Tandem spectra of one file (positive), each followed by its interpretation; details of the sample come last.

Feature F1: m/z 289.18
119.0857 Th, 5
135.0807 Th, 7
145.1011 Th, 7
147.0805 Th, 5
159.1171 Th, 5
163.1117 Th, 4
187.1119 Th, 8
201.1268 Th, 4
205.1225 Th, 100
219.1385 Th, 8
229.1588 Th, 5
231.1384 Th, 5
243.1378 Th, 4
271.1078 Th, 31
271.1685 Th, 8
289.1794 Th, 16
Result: Small ions: 135.0807 C9H11O+. No formula scored well. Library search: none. RT = 417 s

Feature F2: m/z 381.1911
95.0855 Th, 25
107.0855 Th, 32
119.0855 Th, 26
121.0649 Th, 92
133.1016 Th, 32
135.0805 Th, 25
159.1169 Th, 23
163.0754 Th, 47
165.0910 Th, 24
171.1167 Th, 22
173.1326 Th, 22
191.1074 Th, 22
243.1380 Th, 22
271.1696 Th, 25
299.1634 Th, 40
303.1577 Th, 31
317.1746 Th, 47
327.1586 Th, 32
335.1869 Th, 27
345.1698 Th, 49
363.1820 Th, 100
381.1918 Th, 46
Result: Small ions: 173.1326 C13H17+, 171.1167 C13H15+, 159.1169 C12H15+, 135.0805 C9H11O+, 121.0649 C8H9O+, 119.0855 C9H11+, 107.0855 C8H11+, 95.0855 C7H11+. No formula scored well. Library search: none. RT = 418 s

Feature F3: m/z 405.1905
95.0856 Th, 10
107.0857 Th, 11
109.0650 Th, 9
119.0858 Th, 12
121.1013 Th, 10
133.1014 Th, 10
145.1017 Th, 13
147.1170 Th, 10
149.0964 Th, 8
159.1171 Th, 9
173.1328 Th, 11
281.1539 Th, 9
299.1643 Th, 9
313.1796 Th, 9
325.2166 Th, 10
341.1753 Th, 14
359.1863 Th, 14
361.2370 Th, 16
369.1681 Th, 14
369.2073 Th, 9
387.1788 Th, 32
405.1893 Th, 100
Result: Small ions: 173.1328 C13H17+, 159.1171 C12H15+, 149.0964 C10H13O+, 147.1170 C11H15+, 121.1013 C9H13+, 119.0858 C9H11+, 109.0650 C7H9O+, 107.0857 C8H11+, 95.0856 C7H11+. No formula scored well. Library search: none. RT = 426 s

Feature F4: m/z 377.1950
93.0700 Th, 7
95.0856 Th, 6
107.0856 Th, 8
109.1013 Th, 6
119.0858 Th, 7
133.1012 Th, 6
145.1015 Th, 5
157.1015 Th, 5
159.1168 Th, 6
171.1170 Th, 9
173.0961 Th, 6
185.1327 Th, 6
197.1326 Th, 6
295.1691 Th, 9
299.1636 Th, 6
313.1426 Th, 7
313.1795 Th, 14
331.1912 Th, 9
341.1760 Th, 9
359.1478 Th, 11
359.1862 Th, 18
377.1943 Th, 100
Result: Small ions: 171.1170 C13H15+, 159.1168 C12H15+, 119.0858 C9H11+, 109.1013 C8H13+, 107.0856 C8H11+, 95.0856 C7H11+, 93.0700 C7H9+. No formula scored well. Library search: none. RT = 432 s

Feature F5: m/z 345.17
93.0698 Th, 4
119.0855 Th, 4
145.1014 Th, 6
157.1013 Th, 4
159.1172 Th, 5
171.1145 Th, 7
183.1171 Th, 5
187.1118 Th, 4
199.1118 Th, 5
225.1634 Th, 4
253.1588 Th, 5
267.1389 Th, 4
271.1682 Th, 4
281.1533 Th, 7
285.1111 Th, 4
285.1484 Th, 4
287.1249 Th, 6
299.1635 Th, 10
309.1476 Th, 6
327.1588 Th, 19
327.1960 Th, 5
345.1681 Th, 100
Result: Small ions: 159.1172 C12H15+, 119.0855 C9H11+, 93.0698 C7H9+. No formula scored well. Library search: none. RT = 413 s

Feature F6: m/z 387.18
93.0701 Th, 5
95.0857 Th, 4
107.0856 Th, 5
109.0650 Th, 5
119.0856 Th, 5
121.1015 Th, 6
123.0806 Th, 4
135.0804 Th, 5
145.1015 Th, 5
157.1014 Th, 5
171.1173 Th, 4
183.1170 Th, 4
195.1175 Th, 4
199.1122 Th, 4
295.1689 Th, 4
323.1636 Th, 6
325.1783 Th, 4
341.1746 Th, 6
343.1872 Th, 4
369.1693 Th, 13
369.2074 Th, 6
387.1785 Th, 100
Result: Small ions: 171.1173 C13H15+, 135.0804 C9H11O+, 123.0806 C8H11O+, 121.1015 C9H13+, 119.0856 C9H11+, 109.0650 C7H9O+, 107.0856 C8H11+, 95.0857 C7H11+, 93.0701 C7H9+. No formula scored well. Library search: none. RT = 428 s

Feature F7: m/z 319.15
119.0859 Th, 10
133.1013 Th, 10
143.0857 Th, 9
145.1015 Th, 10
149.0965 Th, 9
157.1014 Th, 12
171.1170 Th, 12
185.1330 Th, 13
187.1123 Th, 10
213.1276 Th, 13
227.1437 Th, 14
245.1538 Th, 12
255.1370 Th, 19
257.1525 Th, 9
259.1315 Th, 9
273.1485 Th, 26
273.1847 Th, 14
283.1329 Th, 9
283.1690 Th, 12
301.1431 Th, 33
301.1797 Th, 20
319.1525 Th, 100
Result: Small ions: 143.0857 C11H11+, 119.0859 C9H11+. No formula scored well. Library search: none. RT = 407 s

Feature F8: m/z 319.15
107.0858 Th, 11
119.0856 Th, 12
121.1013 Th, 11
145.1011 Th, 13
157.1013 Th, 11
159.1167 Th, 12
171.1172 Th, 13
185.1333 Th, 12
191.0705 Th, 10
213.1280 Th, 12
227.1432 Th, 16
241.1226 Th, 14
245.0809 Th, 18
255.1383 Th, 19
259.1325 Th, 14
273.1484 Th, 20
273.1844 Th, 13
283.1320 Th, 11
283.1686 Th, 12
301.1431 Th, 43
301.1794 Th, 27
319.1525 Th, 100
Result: Small ions: 159.1167 C12H15+, 121.1013 C9H13+, 119.0856 C9H11+, 107.0858 C8H11+. No formula scored well. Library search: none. RT = 417 s

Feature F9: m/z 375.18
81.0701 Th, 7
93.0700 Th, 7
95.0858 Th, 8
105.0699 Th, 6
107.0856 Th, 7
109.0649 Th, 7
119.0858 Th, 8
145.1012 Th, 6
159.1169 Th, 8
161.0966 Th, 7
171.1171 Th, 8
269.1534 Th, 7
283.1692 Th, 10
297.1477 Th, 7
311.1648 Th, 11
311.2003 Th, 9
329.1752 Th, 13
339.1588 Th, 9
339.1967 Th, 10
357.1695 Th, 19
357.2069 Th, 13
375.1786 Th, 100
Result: Small ions: 171.1171 C13H15+, 159.1169 C12H15+, 119.0858 C9H11+, 109.0649 C7H9O+, 107.0856 C8H11+, 105.0699 C8H9+, 95.0858 C7H11+, 93.0700 C7H9+, 81.0701 C6H9+. No formula scored well. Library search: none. RT = 411 s

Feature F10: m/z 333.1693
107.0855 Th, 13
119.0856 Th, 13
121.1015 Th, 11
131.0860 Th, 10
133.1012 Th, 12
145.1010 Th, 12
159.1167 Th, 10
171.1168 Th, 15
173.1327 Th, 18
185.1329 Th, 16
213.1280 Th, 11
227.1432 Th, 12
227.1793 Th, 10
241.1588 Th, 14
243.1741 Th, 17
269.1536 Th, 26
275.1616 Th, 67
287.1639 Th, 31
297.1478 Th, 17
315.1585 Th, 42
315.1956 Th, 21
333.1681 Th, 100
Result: Small ions: 173.1327 C13H17+, 171.1168 C13H15+, 159.1167 C12H15+, 131.0860 C10H11+, 121.1015 C9H13+, 119.0856 C9H11+, 107.0855 C8H11+. No formula scored well. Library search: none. RT = 424 s

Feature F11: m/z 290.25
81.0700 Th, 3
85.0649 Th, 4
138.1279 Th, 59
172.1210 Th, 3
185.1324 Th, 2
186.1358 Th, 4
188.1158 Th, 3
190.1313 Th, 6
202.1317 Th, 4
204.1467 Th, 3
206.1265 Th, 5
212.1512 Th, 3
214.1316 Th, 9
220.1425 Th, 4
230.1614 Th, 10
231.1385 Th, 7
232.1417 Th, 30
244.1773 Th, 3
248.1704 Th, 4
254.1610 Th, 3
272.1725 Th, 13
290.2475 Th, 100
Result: Small ions: 85.0649 C5H9O+. No formula scored well. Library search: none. RT = 430 s

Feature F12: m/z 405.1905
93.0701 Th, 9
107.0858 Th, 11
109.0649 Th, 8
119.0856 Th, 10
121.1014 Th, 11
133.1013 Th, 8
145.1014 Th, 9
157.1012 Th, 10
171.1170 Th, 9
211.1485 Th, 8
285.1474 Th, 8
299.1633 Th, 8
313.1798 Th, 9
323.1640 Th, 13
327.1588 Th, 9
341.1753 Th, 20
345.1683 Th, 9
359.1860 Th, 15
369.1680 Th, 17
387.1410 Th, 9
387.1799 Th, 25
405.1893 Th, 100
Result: Small ions: 171.1170 C13H15+, 121.1014 C9H13+, 119.0856 C9H11+, 109.0649 C7H9O+, 107.0858 C8H11+, 93.0701 C7H9+. No formula scored well. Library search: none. RT = 410 s

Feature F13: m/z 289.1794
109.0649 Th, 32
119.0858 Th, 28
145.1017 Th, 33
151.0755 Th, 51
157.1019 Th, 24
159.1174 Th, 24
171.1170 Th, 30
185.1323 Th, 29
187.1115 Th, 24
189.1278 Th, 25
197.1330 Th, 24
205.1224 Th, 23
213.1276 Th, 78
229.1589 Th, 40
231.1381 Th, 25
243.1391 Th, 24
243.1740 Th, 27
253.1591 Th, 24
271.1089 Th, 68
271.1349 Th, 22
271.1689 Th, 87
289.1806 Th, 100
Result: Small ions: 171.1170 C13H15+, 159.1174 C12H15+, 151.0755 C9H11O2+, 119.0858 C9H11+, 109.0649 C7H9O+. No formula scored well. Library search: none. RT = 425 s

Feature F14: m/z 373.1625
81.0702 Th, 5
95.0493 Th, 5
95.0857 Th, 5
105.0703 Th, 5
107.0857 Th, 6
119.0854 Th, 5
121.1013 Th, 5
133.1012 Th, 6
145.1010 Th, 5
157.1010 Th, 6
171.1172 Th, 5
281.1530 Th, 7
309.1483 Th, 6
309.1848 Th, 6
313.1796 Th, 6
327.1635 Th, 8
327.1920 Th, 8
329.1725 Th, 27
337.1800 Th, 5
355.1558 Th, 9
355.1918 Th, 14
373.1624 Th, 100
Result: Small ions: 171.1172 C13H15+, 121.1013 C9H13+, 119.0854 C9H11+, 107.0857 C8H11+, 105.0703 C8H9+, 95.0857 C7H11+, 95.0493 C6H7O+, 81.0702 C6H9+. No formula scored well. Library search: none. RT = 412 s

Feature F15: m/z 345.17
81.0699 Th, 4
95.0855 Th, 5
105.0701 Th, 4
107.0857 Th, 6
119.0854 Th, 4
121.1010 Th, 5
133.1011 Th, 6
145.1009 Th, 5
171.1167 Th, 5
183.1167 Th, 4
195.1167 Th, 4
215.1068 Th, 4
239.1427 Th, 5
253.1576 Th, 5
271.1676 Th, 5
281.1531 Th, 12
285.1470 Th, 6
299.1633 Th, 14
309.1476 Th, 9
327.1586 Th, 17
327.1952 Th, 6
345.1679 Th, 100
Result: Small ions: 171.1167 C13H15+, 121.1010 C9H13+, 119.0854 C9H11+, 107.0857 C8H11+, 105.0701 C8H9+, 95.0855 C7H11+, 81.0699 C6H9+. No formula scored well. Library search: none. RT = 420 s

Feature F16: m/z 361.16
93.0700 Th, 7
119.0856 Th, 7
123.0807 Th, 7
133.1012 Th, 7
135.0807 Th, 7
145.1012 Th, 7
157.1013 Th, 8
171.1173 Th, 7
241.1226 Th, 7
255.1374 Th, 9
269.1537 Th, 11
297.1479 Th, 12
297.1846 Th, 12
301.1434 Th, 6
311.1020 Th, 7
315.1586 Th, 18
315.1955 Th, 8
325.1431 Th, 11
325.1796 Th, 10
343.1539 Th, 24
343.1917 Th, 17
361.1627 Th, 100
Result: Probably not a sample metabolite as such: calcium adduct ion, CaC15H31NO4S+. RT = 434 s

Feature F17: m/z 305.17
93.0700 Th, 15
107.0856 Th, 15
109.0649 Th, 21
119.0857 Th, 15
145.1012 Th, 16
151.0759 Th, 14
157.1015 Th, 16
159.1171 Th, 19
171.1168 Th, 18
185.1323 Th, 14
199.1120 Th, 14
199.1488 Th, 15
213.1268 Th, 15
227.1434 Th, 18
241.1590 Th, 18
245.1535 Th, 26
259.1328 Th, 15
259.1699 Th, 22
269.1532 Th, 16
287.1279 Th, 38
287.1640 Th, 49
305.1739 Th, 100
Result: Probably not a sample metabolite as such: calcium adduct ion, CaC13H31NO2S+. RT = 421 s

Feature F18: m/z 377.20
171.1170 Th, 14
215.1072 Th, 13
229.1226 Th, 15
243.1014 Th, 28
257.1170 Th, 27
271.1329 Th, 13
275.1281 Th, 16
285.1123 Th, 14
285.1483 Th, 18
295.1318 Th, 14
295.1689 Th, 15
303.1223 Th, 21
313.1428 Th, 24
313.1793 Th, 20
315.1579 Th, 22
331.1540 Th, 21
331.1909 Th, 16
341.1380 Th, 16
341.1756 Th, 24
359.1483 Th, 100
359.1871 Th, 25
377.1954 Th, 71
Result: Small ions: 171.1170 C13H15+. No formula scored well. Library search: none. RT = 410 s

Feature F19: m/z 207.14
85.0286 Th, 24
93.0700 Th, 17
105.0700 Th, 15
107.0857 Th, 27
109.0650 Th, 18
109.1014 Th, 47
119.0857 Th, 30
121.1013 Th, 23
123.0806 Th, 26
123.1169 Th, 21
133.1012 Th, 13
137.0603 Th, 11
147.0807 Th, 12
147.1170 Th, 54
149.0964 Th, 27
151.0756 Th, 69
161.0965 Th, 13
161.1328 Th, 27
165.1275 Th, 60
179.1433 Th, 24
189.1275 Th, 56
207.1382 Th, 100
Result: Small ions: 165.1275 C11H17O+, 161.1328 C12H17+, 151.0756 C9H11O2+, 149.0964 C10H13O+, 147.1170 C11H15+, 137.0603 C8H9O2+, 123.1169 C9H15+, 123.0806 C8H11O+, 121.1013 C9H13+, 119.0857 C9H11+, 109.1014 C8H13+, 109.0650 C7H9O+, 107.0857 C8H11+, 105.0700 C8H9+, 93.0700 C7H9+, 85.0286 C4H5O2+. No formula scored well. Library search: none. RT = 429 s

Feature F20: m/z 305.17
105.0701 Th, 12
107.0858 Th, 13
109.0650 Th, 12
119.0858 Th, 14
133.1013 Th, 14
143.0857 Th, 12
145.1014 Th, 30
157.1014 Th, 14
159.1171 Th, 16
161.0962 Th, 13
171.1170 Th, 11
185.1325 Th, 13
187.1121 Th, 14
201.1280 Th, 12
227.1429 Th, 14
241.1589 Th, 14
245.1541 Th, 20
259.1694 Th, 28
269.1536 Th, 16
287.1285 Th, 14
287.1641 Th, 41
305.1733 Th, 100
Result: Probably not a sample metabolite as such: calcium adduct ion, CaC13H31NO2S+. RT = 429 s

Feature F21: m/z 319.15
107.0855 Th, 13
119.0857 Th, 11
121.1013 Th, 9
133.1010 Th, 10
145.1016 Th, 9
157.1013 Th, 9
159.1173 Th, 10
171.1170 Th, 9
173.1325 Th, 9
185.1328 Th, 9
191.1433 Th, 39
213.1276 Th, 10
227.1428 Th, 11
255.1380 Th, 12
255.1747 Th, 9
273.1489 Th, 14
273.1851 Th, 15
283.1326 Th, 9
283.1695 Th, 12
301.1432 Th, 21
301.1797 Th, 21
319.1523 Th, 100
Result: Small ions: 173.1325 C13H17+, 121.1013 C9H13+, 119.0857 C9H11+, 107.0855 C8H11+. No formula scored well. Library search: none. RT = 431 s

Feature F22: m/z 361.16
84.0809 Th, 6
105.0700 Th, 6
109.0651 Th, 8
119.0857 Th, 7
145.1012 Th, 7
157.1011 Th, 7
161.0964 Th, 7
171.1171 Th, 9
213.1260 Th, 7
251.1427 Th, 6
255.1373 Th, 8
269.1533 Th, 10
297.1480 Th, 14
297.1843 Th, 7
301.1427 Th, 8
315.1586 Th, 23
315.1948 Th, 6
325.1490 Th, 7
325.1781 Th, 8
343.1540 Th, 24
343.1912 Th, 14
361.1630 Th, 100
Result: Probably not a sample metabolite as such: calcium adduct ion, CaC15H31NO4S+. RT = 408 s

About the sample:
Source given for the study: environmental samples
MS platform: Q Exactive
Preparation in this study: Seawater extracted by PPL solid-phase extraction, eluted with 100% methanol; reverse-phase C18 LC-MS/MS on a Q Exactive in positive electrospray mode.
Latitude and longitude as deposited: 34.85 N, 121.51 W
Extract: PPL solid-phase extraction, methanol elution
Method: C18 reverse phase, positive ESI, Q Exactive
Material: seawater dissolved organic matter
Dataset: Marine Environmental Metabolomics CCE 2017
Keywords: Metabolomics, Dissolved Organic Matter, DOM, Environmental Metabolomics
